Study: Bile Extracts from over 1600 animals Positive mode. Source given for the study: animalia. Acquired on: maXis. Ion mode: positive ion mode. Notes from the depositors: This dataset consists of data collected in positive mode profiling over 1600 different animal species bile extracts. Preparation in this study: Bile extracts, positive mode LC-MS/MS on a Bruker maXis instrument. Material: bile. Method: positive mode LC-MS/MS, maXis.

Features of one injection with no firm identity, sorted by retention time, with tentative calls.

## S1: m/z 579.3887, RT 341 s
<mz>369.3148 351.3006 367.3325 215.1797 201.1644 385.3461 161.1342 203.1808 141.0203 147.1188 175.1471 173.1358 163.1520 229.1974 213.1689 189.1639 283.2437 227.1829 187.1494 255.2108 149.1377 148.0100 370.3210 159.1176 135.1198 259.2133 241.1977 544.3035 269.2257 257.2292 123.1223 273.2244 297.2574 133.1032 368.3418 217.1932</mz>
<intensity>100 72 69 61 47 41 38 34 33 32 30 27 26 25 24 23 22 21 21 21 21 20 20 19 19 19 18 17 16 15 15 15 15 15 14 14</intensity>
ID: The ion is C33H55O8+. Class: Steroids and steroid derivatives. This scan alone may not settle the call. (p = 0.97).
Peak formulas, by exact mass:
- 385.3461 C27H45O+ loss of C6H10O7
- 369.3148 C26H41O+
- 367.3325 C27H43+
- 351.3006 C26H39+
- 297.2574 C22H33+
- 283.2437 C21H31+
- 269.2257 C20H29+
- 255.2108 C19H27+
- 217.1932 C16H25+
- 215.1797 C16H23+
- 203.1808 C15H23+
- 201.1644 C15H21+
- 189.1639 C14H21+
- 187.1494 C14H19+
- 175.1471 C13H19+
- 159.1176 C12H15+

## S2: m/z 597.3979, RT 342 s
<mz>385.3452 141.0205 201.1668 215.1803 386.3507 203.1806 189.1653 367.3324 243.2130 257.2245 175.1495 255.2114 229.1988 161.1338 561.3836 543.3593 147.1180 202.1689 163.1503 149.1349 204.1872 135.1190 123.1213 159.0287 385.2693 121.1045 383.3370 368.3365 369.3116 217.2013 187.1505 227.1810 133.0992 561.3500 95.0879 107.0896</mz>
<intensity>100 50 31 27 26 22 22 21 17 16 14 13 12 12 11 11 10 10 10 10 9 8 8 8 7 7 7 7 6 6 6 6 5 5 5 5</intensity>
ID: Ion formula probably C33H57O9+. This ion alone may not settle the call. (p = 0.88).
Peak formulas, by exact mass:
- 385.3452 C27H45O+
- 369.3116 C26H41O+
- 367.3324 C27H43+
- 257.2245 C19H29+
- 255.2114 C19H27+
- 227.1810 C17H23+
- 215.1803 C16H23+
- 203.1806 C15H23+
- 189.1653 C14H21+
- 175.1495 C13H19+
- 161.1338 C12H17+
- 159.0287 C6H7O5+
- 147.1180 C11H15+

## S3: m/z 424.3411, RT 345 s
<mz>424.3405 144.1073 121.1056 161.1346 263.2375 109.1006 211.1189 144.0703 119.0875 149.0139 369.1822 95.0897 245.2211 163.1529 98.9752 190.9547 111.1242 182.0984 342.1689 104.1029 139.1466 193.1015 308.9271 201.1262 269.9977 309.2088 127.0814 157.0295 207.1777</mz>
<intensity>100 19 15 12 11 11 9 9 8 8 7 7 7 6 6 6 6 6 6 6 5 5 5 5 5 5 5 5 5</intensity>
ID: Ion formula probably C25H46NO4+.

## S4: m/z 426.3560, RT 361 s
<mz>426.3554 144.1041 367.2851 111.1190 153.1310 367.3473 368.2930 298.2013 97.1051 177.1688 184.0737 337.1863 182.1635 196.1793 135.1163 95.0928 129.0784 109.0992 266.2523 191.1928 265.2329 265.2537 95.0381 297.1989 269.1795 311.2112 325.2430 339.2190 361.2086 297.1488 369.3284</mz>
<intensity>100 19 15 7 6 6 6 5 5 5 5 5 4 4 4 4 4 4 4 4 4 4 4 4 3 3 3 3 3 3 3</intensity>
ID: The ion is C25H48NO4+. This scan alone may not settle the call.

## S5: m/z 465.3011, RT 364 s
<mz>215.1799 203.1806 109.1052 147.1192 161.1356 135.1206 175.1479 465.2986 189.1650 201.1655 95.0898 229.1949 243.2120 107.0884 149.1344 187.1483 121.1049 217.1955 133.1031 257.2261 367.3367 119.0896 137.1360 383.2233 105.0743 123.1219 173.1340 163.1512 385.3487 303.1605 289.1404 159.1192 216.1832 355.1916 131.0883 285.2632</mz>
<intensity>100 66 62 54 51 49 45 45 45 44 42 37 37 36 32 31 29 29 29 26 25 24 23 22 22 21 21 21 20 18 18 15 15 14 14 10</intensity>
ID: Likely formula C27H48O6S ([M+H-2H2O]+, ion C27H45O4S+). (p = 0.88).
Peak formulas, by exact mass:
- 465.2986 C27H45O4S+ precursor
- 385.3487 C27H45O+ loss of SO3
- 383.2233 C21H35O4S+ loss of C6H10
- 367.3367 C27H43+ loss of H2O4S
- 355.1916 C19H31O4S+ loss of C8H14
- 289.1404 C17H21O4+ loss of C10H24S
- 285.2632 C18H37S+ loss of C9H8O4
- 257.2261 C19H29+
- 229.1949 C17H25+
- 217.1955 C16H25+
- 215.1799 C16H23+
- 201.1655 C12H25S+
- 187.1483 C14H19+
- 175.1479 C13H19+
- 173.1340 C10H21S+
- 161.1356 C9H21S+
- 159.1192 C9H19S+
- 147.1192 C8H19S+
- 133.1031 C7H17S+
- 131.0883 C7H15S+
- 119.0896 C6H15S+
- 105.0743 C5H13S+
Structure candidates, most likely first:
- CC(CCCC(C)C1CCC2C3C(O)CC4CC(O)CCC4(C)C3CCC12C)COS(=O)(=O)O as [M+H-2H2O]+ (in silico), p=10%
- CC(C)=CCCC(C)C1CCC2C3CC=C4CC(OS(=O)(=O)O)CCC4(C)C3CCC12C as [M+H]+, p=7%
- CC(C)C(CCC(C)C1CCC2C3C(O)CC4CC(O)CCC4(C)C3CCC12C)OS(=O)(=O)O as [M+H-2H2O]+, p=5%
- not listed, p=78%

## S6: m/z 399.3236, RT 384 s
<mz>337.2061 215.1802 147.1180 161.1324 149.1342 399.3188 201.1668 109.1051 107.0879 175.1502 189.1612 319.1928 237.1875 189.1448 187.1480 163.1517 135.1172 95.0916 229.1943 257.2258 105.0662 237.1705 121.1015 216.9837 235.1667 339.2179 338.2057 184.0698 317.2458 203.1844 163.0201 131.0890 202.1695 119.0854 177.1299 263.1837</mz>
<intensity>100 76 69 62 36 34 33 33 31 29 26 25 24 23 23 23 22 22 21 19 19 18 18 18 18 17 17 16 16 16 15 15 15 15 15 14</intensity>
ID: Ion formula probably C27H43O2+. Some main peaks are unassigned, so the spectrum may be mixed.

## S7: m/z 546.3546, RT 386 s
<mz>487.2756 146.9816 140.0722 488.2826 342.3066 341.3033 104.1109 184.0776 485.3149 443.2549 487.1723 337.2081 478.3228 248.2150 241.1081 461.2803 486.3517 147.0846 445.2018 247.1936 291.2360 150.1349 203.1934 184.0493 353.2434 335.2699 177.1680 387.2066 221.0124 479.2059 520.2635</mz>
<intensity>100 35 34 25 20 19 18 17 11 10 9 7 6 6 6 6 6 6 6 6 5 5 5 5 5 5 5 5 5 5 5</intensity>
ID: Likely the lipid LPC 18:0 (C26H54NO7P, [M+Na]+). (p = 0.89).
Peak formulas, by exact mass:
- 487.2756 C23H45NaO7P+ loss of C3H9N
- 478.3228 C22H50NNaO6P+ loss of C4H4O
- 443.2549 C21H41NaO6P+ loss of C5H13NO
- 353.2434 C17H38O5P+ loss of C9H16NNaO2
- 341.3033 C21H41O3+
- 146.9816 C2H5NaO4P+

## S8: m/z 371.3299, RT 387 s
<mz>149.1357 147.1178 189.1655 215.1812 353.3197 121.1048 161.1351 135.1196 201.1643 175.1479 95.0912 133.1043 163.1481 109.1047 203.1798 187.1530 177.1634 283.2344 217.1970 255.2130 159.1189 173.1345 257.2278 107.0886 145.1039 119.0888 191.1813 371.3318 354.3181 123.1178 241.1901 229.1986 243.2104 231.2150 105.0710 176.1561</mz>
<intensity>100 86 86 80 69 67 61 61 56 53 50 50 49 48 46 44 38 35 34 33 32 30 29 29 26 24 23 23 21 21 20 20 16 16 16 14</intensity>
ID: The ion is C26H43O+. Some main peaks are unassigned, so the spectrum may be mixed.

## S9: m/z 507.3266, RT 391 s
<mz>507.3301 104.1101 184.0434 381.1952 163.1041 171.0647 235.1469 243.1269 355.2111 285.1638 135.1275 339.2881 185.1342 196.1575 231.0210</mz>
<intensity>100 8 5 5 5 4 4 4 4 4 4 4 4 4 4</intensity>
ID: The ion is C27H48NaO7+. This ion alone may not settle the call.

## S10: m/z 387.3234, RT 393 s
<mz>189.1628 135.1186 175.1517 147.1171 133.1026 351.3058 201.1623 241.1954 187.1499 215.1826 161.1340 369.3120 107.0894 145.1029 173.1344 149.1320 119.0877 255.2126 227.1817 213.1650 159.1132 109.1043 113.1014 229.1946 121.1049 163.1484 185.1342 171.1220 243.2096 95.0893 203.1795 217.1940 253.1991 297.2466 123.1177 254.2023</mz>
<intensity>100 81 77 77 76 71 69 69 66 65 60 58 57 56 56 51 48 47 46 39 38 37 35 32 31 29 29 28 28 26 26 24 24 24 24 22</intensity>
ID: Ion formula probably C26H43O2+. This scan alone may not settle the call.

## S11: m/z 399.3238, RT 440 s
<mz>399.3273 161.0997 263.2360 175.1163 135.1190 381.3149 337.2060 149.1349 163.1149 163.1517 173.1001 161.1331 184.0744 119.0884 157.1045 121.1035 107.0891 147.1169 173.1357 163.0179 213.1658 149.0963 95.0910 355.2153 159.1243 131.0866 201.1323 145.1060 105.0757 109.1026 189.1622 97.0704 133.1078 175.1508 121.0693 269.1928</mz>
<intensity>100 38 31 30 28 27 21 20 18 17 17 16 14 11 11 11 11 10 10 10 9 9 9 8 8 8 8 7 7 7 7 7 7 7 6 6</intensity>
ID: Neutral losses: H2O to 381.3149. By mass alone: 161.1331 C12H17+, 147.1169 C11H15+. No confident formula. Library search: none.

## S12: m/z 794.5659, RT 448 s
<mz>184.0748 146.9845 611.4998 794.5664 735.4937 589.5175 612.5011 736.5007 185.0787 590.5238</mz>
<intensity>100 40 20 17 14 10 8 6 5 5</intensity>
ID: Likely formula C45H80NO8P ([M+H]+, ion C45H81NO8P+). Class: Glycerophospholipids. This scan alone may not settle the call. (p = 0.87).
Peak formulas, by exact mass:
- 794.5664 C45H81NO8P+ precursor
- 735.4937 C42H72O8P+ loss of C3H9N
- 589.5175 C38H69O4+
- 146.9845 C4H4O4P+

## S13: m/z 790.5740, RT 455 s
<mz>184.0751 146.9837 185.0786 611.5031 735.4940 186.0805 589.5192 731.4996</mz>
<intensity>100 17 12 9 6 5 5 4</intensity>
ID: Ion formula probably C44H82NNaO7P+. Class: Glycerophospholipids. (p = 0.74).
Peak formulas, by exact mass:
- 731.4996 C41H73NaO7P+ loss of C3H9N
- 184.0751 C12H10NO+
- 146.9837 C4H4O4P+

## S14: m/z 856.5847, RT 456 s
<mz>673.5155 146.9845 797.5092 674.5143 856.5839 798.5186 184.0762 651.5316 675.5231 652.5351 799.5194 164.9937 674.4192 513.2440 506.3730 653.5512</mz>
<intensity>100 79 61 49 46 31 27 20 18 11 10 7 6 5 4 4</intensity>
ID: A weak lead: PC 40:6, C48H84NO8P, [M+Na]+. (p = 0.55).
Peak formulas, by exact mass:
- 856.5839 C48H84NNaO8P+ precursor
- 797.5092 C45H75NaO8P+ loss of C3H9N
- 184.0762 C12H10NO+
- 146.9845 C4H4O4P+

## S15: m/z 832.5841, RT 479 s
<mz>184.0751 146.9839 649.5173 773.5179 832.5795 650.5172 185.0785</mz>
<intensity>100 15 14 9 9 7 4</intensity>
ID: Ion formula probably C46H84NNaO8P+. Class: Glycerophospholipids. (p = 0.61).
Peak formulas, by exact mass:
- 832.5795 C46H84NNaO8P+ precursor
- 184.0751 C12H10NO+
- 146.9839 C4H4O4P+

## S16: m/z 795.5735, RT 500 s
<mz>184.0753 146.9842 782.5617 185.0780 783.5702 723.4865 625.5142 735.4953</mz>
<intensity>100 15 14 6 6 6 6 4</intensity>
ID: Ion formula probably C45H81NO8P+.
